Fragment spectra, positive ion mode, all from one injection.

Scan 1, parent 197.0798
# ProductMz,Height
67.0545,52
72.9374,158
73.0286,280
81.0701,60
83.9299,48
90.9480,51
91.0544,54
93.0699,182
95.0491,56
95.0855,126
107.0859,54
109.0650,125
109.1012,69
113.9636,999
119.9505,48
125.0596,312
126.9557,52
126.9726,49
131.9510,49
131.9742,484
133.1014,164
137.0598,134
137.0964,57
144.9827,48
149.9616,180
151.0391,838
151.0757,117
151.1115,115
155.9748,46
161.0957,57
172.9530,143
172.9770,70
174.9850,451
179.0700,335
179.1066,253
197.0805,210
Ion formula probably C10H13O4+. tR 8.2 min.

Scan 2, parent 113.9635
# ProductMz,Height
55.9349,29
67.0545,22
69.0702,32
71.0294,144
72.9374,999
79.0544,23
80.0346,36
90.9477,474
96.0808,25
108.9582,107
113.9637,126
Reads as iron adduct ion (FeC2H4NO+). tR 8.2 min.

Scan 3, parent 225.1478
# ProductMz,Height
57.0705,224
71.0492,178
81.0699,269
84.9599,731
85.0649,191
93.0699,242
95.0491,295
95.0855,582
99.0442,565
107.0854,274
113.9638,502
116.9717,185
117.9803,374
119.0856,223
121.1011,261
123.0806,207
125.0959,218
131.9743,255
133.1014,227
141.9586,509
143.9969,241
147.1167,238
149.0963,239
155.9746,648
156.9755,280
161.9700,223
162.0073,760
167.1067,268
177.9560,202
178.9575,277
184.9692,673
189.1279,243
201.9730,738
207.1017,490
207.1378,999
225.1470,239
Ion formula probably C13H21O3+. This scan alone may not settle the call. Some main peaks are unassigned, so the spectrum may be mixed. tR 8.2 min.

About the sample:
Organism or sample type: Homo sapiens
Mass spectrometer: Q Exactive
Preparation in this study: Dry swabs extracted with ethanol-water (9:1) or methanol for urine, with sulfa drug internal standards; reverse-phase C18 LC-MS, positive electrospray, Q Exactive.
Sample: material: anal region; clinical group: healthy; extract: ethanol-water (9:1); method: C18 positive ESI, Q Exactive
Study: Amerindians UrbanizationGradient
Keywords: feces, urine, skin, urban
